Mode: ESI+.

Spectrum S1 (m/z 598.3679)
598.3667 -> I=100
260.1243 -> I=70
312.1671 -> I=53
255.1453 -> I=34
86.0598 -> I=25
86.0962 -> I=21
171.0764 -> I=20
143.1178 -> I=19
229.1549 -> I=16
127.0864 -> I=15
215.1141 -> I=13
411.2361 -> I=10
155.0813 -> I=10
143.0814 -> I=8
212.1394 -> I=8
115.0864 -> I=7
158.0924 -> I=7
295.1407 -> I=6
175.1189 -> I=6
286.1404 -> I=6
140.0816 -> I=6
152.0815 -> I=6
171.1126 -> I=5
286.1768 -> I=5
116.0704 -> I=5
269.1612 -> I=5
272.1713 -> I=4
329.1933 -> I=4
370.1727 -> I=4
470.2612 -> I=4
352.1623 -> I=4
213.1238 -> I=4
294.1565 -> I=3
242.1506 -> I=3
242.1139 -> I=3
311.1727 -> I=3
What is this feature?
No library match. Candidate ion formulas, none certain: C26H48N9O7+ (score 0.21, explains 100%). Fragments with one fitting formula: 171.0764 C7H11N2O3+, 158.0924 C6H12N3O2+, 155.0813 C7H11N2O2+, 152.0815 C7H10N3O+, 143.1178 C7H15N2O+, 143.0814 C6H11N2O2+, 140.0816 C6H10N3O+, 127.0864 C6H11N2O+, 116.0704 C5H10NO2+, 115.0864 C5H11N2O+, 86.0962 C5H12N+, 86.0598 C4H8NO+. Possible markers: 86.0962 (leucine or isoleucine immonium). Elutes at 187 s.

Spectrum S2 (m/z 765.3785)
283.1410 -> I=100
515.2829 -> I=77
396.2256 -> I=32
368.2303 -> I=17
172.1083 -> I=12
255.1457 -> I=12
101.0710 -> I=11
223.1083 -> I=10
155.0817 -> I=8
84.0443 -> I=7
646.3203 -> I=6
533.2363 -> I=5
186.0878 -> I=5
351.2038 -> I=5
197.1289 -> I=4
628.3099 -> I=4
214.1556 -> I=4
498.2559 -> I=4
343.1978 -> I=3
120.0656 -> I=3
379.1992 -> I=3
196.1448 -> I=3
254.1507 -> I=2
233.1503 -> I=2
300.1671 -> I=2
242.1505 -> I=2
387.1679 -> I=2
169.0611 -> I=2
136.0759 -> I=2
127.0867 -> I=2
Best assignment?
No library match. Formula: undetermined. Fragments with one fitting formula: 172.1083 C7H14N3O2+, 155.0817 C7H11N2O2+, 101.0710 C4H9N2O+, 84.0443 C4H6NO+. Elutes at 187 s.

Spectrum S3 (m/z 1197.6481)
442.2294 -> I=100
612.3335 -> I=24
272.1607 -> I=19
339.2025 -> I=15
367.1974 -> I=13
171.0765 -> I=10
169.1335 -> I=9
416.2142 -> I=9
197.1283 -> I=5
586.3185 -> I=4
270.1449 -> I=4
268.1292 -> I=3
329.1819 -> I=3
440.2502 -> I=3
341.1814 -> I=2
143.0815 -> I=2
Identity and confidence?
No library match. Formula: undetermined. Fragments with one fitting formula: 171.0765 C7H11N2O3+, 169.1335 C9H17N2O+. Elutes at 186 s.

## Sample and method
Source: Burkholderia
Mass spectrometer: Orbitrap ID-X
Extract: butanol
Method: Orbitrap ID-X LC-MS/MS
Medium: 2S4G
Project: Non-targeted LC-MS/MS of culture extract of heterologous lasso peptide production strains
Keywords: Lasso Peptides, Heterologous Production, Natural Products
